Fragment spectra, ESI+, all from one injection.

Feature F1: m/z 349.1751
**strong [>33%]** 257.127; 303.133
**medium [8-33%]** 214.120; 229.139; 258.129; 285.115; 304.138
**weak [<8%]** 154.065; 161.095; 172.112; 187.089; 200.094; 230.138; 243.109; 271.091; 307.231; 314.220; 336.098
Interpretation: Ion formula probably C18H25N2O5+. Confidence 0.59. tR 238 s.
Peak assignments: 303.133 = C16H19N2O4+ (C2H6O lost) | 257.127 = C15H17N2O2+ (C3H8O3 lost) | 230.138 = C11H20NO4+ | 172.112 = C12H14N+ | 161.095 = C11H13O+ | 154.065 = C11H8N+

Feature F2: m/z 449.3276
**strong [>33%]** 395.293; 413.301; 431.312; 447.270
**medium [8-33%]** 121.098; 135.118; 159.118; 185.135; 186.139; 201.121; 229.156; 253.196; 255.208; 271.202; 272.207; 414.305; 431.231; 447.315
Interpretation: Composition C27H45O5+; not identified further. This scan alone may not settle the call. Some main peaks are unassigned, so the spectrum may be mixed. tR 252 s.

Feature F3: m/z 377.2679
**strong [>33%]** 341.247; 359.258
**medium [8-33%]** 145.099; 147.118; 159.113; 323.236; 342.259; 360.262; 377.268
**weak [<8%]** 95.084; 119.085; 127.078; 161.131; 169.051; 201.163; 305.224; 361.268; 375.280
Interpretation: C23H37O4+; most likely C23H36O4 as [M+H]+. No structure assigned. Confidence 0.83. tR 256 s.
Possible structures for C23H36O4 [M+H]+ (probability): CC(=O)C1C(CC(=O)O)CC2C3CCC4CC(O)CCC4(C)C3CCC21C (8%) | CC(CCC(=O)O)C1CCC2C3CCC4CC(O)CCC4(C)C3CC(=O)C12 (3%) | something else (89%)
Peak assignments: 377.268 = C23H37O4+ (precursor) | 359.258 = C23H35O3+ (H2O lost) | 341.247 = C23H33O2+ (2 H2O lost) | 323.236 = C23H31O+ (3 H2O lost) | 201.163 = C15H21+ | 161.131 = C12H17+ | 119.085 = C9H11+

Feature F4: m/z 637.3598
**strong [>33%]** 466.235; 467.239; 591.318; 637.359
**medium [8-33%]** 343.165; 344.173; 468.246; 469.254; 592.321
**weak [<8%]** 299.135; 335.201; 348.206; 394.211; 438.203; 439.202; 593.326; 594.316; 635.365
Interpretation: Ion formula probably C35H49N4O7+. Confidence 0.69. tR 247 s.
Peak assignments: 637.359 = C35H49N4O7+ (precursor) | 591.318 = C33H43N4O6+ (C2H6O lost) | 469.254 = C26H35N3O5+• | 468.246 = C26H34N3O5+ | 466.235 = C28H34O6+• | 394.211 = C23H28N3O3+ | 348.206 = C22H26N3O+ | 344.173 = C19H24N2O4+• | 343.165 = C19H23N2O4+ | 299.135 = C12H19N4O5+

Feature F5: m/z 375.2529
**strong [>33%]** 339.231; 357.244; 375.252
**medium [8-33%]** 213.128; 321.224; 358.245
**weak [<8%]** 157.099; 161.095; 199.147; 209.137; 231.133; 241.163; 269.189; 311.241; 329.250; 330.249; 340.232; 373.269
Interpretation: C23H35O4+; most likely C23H34O4 as [M+H]+. No structure assigned. tR 252 s.

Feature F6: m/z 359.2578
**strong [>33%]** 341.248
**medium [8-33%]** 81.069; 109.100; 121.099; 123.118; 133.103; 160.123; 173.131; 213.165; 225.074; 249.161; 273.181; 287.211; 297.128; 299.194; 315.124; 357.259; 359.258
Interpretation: Ion formula probably C23H35O3+. tR 256 s.

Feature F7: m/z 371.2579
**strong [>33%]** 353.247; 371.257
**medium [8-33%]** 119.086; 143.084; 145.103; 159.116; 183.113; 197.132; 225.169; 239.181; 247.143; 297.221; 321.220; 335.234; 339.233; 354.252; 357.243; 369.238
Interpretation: Composition C24H35O3+; not identified further. tR 251 s.

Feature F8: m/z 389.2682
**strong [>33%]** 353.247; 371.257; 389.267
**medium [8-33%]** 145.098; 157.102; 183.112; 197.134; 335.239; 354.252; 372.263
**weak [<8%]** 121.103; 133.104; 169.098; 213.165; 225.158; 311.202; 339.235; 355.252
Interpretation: C24H37O4+; most likely C24H36O4 as [M+H]+. No structure assigned. This scan alone may not settle the call. Confidence 0.81. tR 251 s.
Possible structures for C24H36O4 [M+H]+ (probability): 3,12-Diketocholanic acid, CC(CCC(=O)O)C1CCC2C3CCC4CC(=O)CCC4(C)C3CC(=O)C12C (6%) | 3beta-Hydroxy-11-oxo-5beta-chol-8-en-24-oic Acid, CC(CCC(=O)O)C1CCC2C3=C(C(=O)CC21C)C1(C)CCC(O)CC1CC3 (5%) | 7alpha-hydroxy-3-oxochol-4-en-24-oate, CC(CCC(=O)O)C1CCC2C3C(O)CC4=CC(=O)CCC4(C)C3CCC12C (3%) | something else (86%)
Peak assignments: 389.267 = C24H37O4+ (precursor) | 371.257 = C24H35O3+ (H2O lost) | 353.247 = C24H33O2+ (2 H2O lost)

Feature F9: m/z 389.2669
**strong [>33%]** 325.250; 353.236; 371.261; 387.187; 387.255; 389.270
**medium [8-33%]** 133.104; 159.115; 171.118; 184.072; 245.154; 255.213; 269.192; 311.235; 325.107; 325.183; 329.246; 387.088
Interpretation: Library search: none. Formula: undetermined. Losses from the precursor: C2H4O2 to 329.246, CH2O2 + H2O to 325.250. tR 238 s.

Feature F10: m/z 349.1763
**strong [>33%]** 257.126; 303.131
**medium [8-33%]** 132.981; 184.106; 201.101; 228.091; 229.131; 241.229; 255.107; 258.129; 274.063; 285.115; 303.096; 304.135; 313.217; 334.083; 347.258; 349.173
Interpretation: Ion formula probably C18H25N2O5+. This scan alone may not settle the call. Some main peaks are unassigned, so the spectrum may be mixed. tR 235 s.

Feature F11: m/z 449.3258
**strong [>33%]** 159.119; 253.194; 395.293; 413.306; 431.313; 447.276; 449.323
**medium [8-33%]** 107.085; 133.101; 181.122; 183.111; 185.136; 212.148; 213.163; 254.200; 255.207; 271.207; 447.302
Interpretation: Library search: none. Formula: undetermined. Losses from the precursor: 3 H2O to 395.293. Fragments with one fitting formula: 133.101 C10H13+, 107.085 C8H11+. tR 254 s.

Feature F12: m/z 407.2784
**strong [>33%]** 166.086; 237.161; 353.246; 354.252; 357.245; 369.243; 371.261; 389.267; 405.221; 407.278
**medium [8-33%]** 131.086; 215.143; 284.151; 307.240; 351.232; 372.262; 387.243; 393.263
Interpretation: C24H39O5+; most likely C24H38O5 as [M+H]+. No structure assigned. tR 252 s.

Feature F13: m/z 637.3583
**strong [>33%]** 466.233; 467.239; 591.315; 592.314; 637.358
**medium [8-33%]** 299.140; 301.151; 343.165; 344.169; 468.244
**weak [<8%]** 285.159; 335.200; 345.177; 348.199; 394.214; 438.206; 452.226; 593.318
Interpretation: Ion formula probably C35H49N4O7+. Confidence 0.69. tR 248 s.
Peak assignments: 637.358 = C35H49N4O7+ (precursor) | 592.314 = C34H44N2O7+• | 591.315 = C33H43N4O6+ (C2H6O lost) | 467.239 = C26H33N3O5+• | 466.233 = C26H32N3O5+ | 344.169 = C16H26NO7+ | 343.165 = C19H23N2O4+ | 335.200 = C23H27O2+ | 285.159 = C17H21N2O2+

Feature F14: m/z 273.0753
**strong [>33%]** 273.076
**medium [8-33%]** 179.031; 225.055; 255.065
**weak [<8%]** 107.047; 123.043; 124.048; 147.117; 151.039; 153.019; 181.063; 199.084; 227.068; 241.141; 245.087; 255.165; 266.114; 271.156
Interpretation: Composition C15H13O5+; not identified further. tR 246 s.

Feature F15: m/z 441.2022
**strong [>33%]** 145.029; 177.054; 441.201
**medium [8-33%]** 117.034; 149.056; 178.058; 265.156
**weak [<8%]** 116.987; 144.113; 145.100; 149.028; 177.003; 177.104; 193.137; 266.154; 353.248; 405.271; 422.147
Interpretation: [M+H]+ of C24H28N2O6; best candidate, uncertain: Diferuloyl putrescine, COc1cc(C=CC(=O)NCCCCNC(=O)C=Cc2ccc(O)c(OC)c2)ccc1O. Likely class: Cinnamic acids and derivatives. Confidence 0.52. tR 234 s.
Possible structures for C24H28N2O6 [M+H]+ (probability): Diferuloyl putrescine, COc1cc(C=CC(=O)NCCCCNC(=O)C=Cc2ccc(O)c(OC)c2)ccc1O (52%) | something else (48%)
Peak assignments: 441.201 = C24H29N2O6+ (precursor) | 266.154 = C18H20NO+ | 177.054 = C10H9O3+ | 149.056 = C4H9N2O4+ | 145.100 = C11H13+ | 145.029 = C9H5O2+ | 117.034 = C8H5O+

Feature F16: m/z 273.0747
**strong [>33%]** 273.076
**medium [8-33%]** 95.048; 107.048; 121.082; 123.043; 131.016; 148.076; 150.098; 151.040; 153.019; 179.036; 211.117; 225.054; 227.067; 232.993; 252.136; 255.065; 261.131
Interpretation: Composition C15H13O5+; not identified further. tR 248 s.

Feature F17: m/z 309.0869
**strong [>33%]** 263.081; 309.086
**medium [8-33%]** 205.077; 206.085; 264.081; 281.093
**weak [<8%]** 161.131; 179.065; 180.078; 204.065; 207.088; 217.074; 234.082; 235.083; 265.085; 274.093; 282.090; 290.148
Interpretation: C17H13N2O4+; most likely C17H12N2O4 as [M+H]+. No structure assigned. This scan alone may not settle the call. Confidence 0.89. tR 233 s.
Possible structures for C17H12N2O4 [M+H]+ (probability): Flazin, O=C(O)c1cc2c([nH]c3ccccc32)c(-c2ccc(CO)o2)n1 (47%) | O=C1c2ncccc2-c2[nH]c(=O)c3cc(CO)c(CO)cc3c21 (3%) | something else (50%)
Peak assignments: 309.086 = C17H13N2O4+ (precursor) | 263.081 = C16H11N2O2+ (CH2O2 lost)

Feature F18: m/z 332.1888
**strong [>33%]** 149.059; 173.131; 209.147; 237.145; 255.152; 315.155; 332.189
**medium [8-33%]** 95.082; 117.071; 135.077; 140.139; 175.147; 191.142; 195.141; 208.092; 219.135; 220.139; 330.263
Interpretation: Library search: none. Formula: undetermined. Fragments with one fitting formula: 173.131 C13H17+. tR 236 s.

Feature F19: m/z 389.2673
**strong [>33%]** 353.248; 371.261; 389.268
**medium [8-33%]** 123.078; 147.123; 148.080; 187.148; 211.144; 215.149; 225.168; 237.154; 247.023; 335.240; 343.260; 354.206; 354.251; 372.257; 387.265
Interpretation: Ion formula probably C24H37O4+. tR 253 s.

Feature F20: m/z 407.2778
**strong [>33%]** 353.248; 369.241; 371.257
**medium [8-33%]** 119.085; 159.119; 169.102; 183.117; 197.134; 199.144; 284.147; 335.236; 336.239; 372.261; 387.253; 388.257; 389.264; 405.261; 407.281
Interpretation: Composition C24H39O5+; not identified further. tR 251 s.

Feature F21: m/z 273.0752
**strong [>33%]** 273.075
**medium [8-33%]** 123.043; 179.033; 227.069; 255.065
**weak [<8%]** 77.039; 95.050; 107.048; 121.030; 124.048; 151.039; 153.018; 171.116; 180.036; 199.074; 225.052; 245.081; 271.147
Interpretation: [M+H]+ of C15H12O5; best candidate, uncertain: BIDD:ER0071, O=C1c2c(O)cc(O)cc2OCC1c1ccc(O)cc1. Likely class: Isoflavonoids. Confidence 0.50. tR 245 s.
Possible structures for C15H12O5 [M+H]+ (probability): BIDD:ER0071, O=C1c2c(O)cc(O)cc2OCC1c1ccc(O)cc1 (50%) | 6-Hydroxydihydrodaidzein, O=C1c2cc(O)c(O)cc2OCC1c1ccc(O)cc1 (18%) | 8-Hydroxydihydrodaidzein, O=C1c2ccc(O)c(O)c2OCC1c1ccc(O)cc1 (5%) | 7,8-dihydroxy-3-(4-hydroxyphenyl)-3,4-dihydrochromen-2-one, O=C1Oc2c(ccc(O)c2O)CC1c1ccc(O)cc1 (4%) | something else (23%)
Peak assignments: 273.075 = C15H13O5+ (precursor) | 255.065 = C15H11O4+ (H2O lost) | 245.081 = C14H13O4+ (CO lost) | 227.069 = C14H11O3+ (CH2O2 lost) | 179.033 = C9H7O4+ (C6H6O lost) | 153.018 = C7H5O4+ | 151.039 = C8H7O3+ | 123.043 = C7H7O2+ | 107.048 = C7H7O+ | 77.039 = C6H5+

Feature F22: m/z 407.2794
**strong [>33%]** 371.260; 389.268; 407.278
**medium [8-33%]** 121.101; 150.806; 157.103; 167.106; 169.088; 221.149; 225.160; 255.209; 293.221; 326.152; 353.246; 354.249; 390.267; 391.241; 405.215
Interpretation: C24H39O5+; most likely C24H38O5 as [M+H]+. No structure assigned. tR 243 s.

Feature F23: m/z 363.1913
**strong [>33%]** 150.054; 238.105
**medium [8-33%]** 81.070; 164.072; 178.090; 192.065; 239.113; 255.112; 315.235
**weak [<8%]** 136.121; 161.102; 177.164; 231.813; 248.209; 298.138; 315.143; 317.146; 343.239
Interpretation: Ion formula probably C19H27N2O5+. tR 240 s.

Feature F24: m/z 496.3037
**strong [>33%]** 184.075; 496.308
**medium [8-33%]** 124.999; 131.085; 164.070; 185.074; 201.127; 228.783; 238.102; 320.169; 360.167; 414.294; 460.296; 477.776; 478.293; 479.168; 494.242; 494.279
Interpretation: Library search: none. Formula: undetermined. Losses from the precursor: H2O to 478.293. Fragments with one fitting formula: 131.085 C10H11+. tR 237 s.

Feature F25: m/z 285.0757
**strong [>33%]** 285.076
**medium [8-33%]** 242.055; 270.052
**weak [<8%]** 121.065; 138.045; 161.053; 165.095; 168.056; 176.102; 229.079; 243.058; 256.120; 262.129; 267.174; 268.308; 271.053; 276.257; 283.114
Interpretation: Ion formula probably C16H13O5+. tR 229 s.

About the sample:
Source: Mus musculus
Instrument: maXis
Health: autism spectrum disorder model
Data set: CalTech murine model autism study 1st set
